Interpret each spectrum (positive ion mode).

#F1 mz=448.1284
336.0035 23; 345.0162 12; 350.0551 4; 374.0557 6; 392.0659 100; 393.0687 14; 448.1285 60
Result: Reads as metal adduct ion. (p = 0.50). RT 5.4 min.

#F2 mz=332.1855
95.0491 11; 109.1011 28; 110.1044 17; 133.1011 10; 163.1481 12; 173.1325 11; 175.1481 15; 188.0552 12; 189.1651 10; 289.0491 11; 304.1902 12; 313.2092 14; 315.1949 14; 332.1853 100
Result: Composition C19H26NO4+; not identified further. A better scan would help confirm this. (p = 0.96). RT 5.4 min.
Peak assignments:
- 95.0491 = C6H7O+
- 109.1011 = C8H13+
- 163.1481 = C12H19+
- 173.1325 = C13H17+
- 175.1481 = C13H19+
- 304.1902 = C18H26NO3+ (loss of CO)
- 332.1853 = precursor

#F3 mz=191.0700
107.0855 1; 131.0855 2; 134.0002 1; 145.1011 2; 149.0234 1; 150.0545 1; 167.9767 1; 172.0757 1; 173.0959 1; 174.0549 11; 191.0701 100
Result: Composition C11H11O3+; not identified further. A better scan would help confirm this. RT 5.4 min.

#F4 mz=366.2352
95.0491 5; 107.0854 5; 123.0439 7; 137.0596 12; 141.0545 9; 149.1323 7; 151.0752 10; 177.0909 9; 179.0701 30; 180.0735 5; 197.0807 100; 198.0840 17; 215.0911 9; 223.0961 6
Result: Ion C21H33O5+, likely [M+H]+ of C21H32O5; structure open. The selected precursor is its M+1 isotope peak. (p = 0.90). RT 5.4 min.

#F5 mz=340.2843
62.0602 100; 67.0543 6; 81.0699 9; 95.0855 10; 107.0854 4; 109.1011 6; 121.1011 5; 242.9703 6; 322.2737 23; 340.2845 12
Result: Ion C20H38NO3+, likely [M+H]+ of C20H37NO3; structure open. (p = 0.90). RT 5.5 min.
Peak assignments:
- 62.0602 = C2H8NO+
- 67.0543 = C5H7+
- 81.0699 = C6H9+
- 95.0855 = C7H11+
- 107.0854 = C8H11+
- 109.1011 = C8H13+
- 322.2737 = C20H36NO2+ (loss of H2O)
- 340.2845 = precursor

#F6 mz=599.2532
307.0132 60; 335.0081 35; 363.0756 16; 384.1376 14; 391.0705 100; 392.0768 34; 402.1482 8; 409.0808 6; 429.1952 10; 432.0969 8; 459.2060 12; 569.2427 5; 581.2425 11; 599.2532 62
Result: Neutral losses: H2O to 581.2425. Formula candidates: C30H39N4O7S+ 0.25. RT 5.5 min.

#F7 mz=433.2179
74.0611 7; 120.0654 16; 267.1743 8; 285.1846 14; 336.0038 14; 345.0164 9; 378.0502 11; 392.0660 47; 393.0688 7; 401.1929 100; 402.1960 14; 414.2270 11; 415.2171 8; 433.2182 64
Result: Neutral losses: CH4O to 401.1929. Low-mass fragments fit 120.0654 C4H10NO3+. RT 5.5 min.

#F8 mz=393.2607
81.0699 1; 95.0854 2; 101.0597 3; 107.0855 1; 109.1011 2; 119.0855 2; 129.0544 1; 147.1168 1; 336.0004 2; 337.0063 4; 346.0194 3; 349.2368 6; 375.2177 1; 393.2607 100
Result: Low-mass fragments fit 147.1168 C11H15+, 129.0544 C6H9O3+, 119.0855 C9H11+, 109.1011 C8H13+, 107.0855 C8H11+, 101.0597 C5H9O2+, 95.0854 C7H11+, 81.0699 C6H9+. RT 5.5 min.

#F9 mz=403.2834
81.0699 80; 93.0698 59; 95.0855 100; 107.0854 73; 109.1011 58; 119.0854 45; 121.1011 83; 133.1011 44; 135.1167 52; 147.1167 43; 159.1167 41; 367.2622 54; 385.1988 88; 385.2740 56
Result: Tentatively terpestacin, CC1=CCC2(C)C(=O)C(O)=C(C(C)CO)C2CC=C(C)C(O)CCC(C)=CCC1 (C25H38O4, [M+H]+). (p = 0.51). RT 5.5 min.
Possible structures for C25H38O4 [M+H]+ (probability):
- terpestacin, CC1=CCC2(C)C(=O)C(O)=C(C(C)CO)C2CC=C(C)C(O)CCC(C)=CCC1: 0.51
- none of these: 0.49
Peak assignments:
- 81.0699 = C6H9+
- 93.0698 = C7H9+
- 95.0855 = C7H11+
- 107.0854 = C8H11+
- 109.1011 = C8H13+
- 119.0854 = C9H11+
- 135.1167 = C10H15+
- 147.1167 = C11H15+
- 159.1167 = C12H15+
- 367.2622 = C25H35O2+ (loss of 2 H2O)
- 385.2740 = C25H37O3+ (loss of H2O)

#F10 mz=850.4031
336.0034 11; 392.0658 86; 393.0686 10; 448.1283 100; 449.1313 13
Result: Ion formula probably C46H60NO14+. Another ion of the same compound would help confirm this. RT 5.5 min.

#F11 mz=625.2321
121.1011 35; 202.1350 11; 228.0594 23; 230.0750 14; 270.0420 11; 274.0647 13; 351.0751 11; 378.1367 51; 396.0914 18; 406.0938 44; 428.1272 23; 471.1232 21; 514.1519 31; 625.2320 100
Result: Unknown. RT 5.6 min.

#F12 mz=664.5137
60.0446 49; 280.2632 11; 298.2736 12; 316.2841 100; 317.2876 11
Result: Ion formula probably C39H70NO7+. (p = 0.51). RT 5.6 min.
Peak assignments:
- 280.2632 = C18H34NO+
- 298.2736 = C18H36NO2+
- 316.2841 = C18H38NO3+

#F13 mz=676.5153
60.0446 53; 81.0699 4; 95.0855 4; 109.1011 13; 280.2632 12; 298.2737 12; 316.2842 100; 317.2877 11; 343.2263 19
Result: Formula candidates: C40H70NO7+ 0.51. The first would be C40H69NO7 as [M+H]+. Under C40H70NO7+: main product ions: 343.2263 C22H31O3+, 316.2842 C18H38NO3+, 298.2737 C18H36NO2+, 280.2632 C18H34NO+, 109.1011 C8H13+, 95.0855 C7H11+, 81.0699 C6H9+, 60.0446 C2H6NO+. RT 5.6 min.

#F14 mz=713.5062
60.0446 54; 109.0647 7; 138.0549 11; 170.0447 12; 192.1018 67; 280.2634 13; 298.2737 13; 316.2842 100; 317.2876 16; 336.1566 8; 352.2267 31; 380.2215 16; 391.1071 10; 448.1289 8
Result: Low-mass fragments fit 170.0447 C7H8NO4+, 138.0549 C7H8NO2+, 109.0647 C7H9O+, 60.0446 C2H6NO+. Formula candidates: C37H69N4O9+ 0.09. RT 5.6 min.

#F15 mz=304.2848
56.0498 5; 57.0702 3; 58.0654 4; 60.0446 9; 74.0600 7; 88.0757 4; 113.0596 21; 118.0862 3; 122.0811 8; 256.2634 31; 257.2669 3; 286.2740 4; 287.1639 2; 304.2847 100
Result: [M+H]+ of C17H37NO3; a weak lead is N,N-bis(2-hydroxyethyl)tridecan-1-amine oxide, CCCCCCCCCCCCC[N+]([O-])(CCO)CCO or something close to it. (p = 0.58). RT 5.6 min.
Possible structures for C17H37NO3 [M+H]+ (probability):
- N,N-bis(2-hydroxyethyl)tridecan-1-amine oxide, CCCCCCCCCCCCC[N+]([O-])(CCO)CCO: 0.58
- none of these: 0.42
Peak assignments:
- 56.0498 = C3H6N+
- 57.0702 = C4H9+
- 58.0654 = C3H8N+
- 60.0446 = C2H6NO+
- 74.0600 = C3H8NO+
- 88.0757 = C4H10NO+
- 113.0596 = C6H9O2+
- 118.0862 = C5H12NO2+
- 122.0811 = C4H12NO3+
- 256.2634 = C16H34NO+ (loss of CH4O2)
- 286.2740 = C17H36NO2+ (loss of H2O)
- 304.2847 = precursor

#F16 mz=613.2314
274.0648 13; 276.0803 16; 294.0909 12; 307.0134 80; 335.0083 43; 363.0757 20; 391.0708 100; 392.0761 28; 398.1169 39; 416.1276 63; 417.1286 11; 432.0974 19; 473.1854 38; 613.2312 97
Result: Formula candidates: C30H37N4O8S+ 0.16. RT 5.6 min.

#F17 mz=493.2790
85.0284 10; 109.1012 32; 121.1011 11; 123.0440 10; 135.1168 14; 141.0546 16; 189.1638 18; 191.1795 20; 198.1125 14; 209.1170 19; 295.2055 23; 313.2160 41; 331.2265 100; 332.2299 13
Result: Ion C27H41O8+, likely [M+H]+ of C27H40O8; structure open. (p = 0.81). RT 5.6 min.
Peak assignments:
- 85.0284 = C4H5O2+
- 109.1012 = C8H13+
- 123.0440 = C7H7O2+
- 135.1168 = C10H15+
- 141.0546 = C7H9O3+
- 189.1638 = C14H21+
- 191.1795 = C14H23+
- 209.1170 = C12H17O3+
- 295.2055 = C21H27O+
- 313.2160 = C21H29O2+
- 331.2265 = C21H31O3+

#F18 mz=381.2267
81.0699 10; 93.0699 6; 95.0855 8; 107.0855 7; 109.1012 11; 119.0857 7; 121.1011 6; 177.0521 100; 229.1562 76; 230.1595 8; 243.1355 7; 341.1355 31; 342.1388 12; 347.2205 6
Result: Ion formula probably C21H33O6+. Another ion of the same compound would help confirm this. Much of the strong signal is not assigned to this ion. RT 5.6 min.

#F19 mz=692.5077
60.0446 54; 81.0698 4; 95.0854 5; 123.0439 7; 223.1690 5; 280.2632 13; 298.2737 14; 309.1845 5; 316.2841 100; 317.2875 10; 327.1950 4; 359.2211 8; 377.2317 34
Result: Formula candidates: C40H70NO8+ 0.59. The first would be C40H69NO8 as [M+H]+. Under C40H70NO8+: fragment formulas: 377.2317 C22H33O5+, 359.2211 C22H31O4+, 327.1950 C21H27O3+, 316.2841 C18H38NO3+, 309.1845 C21H25O2+, 298.2737 C18H36NO2+, 280.2632 C18H34NO+, 223.1690 C14H23O2+, 123.0439 C7H7O2+, 95.0854 C7H11+, 81.0698 C6H9+, 60.0446 C2H6NO+. RT 5.7 min.

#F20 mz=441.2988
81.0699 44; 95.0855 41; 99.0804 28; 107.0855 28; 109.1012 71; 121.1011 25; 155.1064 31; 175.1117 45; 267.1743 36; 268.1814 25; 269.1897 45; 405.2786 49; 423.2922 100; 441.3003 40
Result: Composition C28H41O4+; not identified further. (p = 0.99). RT 5.7 min.
Peak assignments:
- 81.0699 = C6H9+
- 95.0855 = C7H11+
- 99.0804 = C6H11O+
- 107.0855 = C8H11+
- 109.1012 = C8H13+
- 155.1064 = C9H15O2+
- 175.1117 = C12H15O+
- 267.1743 = C19H23O+
- 268.1814 = C19H24O+•
- 269.1897 = C19H25O+
- 405.2786 = C28H37O2+ (loss of 2 H2O)
- 441.3003 = precursor

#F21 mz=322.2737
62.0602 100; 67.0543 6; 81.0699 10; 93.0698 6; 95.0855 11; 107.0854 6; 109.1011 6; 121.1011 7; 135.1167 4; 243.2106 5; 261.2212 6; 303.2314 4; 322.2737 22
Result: Tentatively the lipid NAE 18:3 (C20H35NO2, [M+H]+). (p = 0.97). RT 5.7 min.
Peak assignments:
- 62.0602 = C2H8NO+
- 67.0543 = C5H7+
- 81.0699 = C6H9+
- 93.0698 = C7H9+
- 95.0855 = C7H11+
- 107.0854 = C8H11+
- 109.1011 = C8H13+
- 135.1167 = C10H15+
- 243.2106 = C18H27+ (loss of C2H9NO2)
- 261.2212 = C18H29O+ (loss of C2H7NO)
- 322.2737 = precursor

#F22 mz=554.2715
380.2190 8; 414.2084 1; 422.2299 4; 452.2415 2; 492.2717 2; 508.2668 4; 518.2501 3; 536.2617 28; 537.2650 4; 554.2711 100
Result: Ion C29H41NNaO8+, likely [M+Na]+ of C29H41NO8; structure open. (p = 0.84). RT 5.7 min.
Peak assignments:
- 380.2190 = C22H31NNaO3+
- 414.2084 = C18H33NNaO8+
- 422.2299 = C24H33NNaO4+
- 492.2717 = C28H39NNaO5+ (loss of CH2O3)
- 508.2668 = C28H39NNaO6+ (loss of CH2O2)
- 536.2617 = C29H39NNaO7+ (loss of H2O)
- 554.2711 = precursor

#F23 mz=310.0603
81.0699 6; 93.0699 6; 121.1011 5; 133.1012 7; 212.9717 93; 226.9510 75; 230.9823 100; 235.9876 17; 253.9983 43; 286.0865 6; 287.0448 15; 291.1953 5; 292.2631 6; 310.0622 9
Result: Reads as inorganic or metal-containing ion. (p = 0.80). RT 5.7 min.

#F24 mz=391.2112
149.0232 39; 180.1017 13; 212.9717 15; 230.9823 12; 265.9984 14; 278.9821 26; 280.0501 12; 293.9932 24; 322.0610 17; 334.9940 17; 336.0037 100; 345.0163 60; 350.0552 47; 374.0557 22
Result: Reads as metal adduct ion. (p = 0.53). RT 5.7 min.

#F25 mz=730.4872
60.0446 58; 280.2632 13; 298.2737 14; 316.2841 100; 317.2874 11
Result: Formula candidates: C42H68NO9+ 0.60. The first would be C42H67NO9 as [M+H]+. Under C42H68NO9+: peaks explained: 316.2841 C18H38NO3+, 298.2737 C18H36NO2+, 280.2632 C18H34NO+, 60.0446 C2H6NO+. RT 5.7 min.

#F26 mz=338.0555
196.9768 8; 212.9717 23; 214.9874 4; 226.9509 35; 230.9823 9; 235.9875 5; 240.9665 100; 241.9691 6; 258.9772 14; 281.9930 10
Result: Reads as inorganic or metal-containing ion. (p = 0.80). RT 5.7 min.

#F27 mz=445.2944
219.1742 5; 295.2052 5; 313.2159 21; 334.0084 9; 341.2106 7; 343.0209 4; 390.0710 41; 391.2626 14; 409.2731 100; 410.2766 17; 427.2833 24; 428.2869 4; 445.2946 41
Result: Ion C27H41O5+, likely [M+H]+ of C27H40O5; structure open. (p = 0.90). RT 5.8 min.
Peak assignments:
- 219.1742 = C15H23O+
- 295.2052 = C21H27O+
- 313.2159 = C21H29O2+
- 341.2106 = C22H29O3+
- 391.2626 = C27H35O2+ (loss of 3 H2O)
- 409.2731 = C27H37O3+ (loss of 2 H2O)
- 427.2833 = C27H39O4+ (loss of H2O)
- 445.2946 = precursor

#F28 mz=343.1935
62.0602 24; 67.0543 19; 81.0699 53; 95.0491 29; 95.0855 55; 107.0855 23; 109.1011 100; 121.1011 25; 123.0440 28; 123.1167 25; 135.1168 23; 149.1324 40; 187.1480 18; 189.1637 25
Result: Ion formula probably C18H31O4S+. (p = 0.63). RT 5.8 min.
Peak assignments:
- 67.0543 = C5H7+
- 81.0699 = C6H9+
- 95.0491 = C6H7O+
- 95.0855 = C7H11+
- 107.0855 = C8H11+
- 109.1011 = C8H13+
- 123.0440 = C7H7O2+
- 123.1167 = C9H15+
- 135.1168 = C10H15+
- 149.1324 = C11H17+
- 187.1480 = C14H19+
- 189.1637 = C14H21+

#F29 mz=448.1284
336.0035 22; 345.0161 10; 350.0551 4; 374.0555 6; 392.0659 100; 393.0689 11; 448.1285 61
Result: Reads as metal adduct ion. (p = 0.50). RT 5.8 min.

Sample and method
Organism or sample type: Alternaria
Acquired on: Q Exactive
Time: 3 weeks
Extract: ethyl acetate
Material: fungal culture extract
Method: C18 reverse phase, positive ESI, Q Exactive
Study: Chemical and Genetic Fungal Diversity
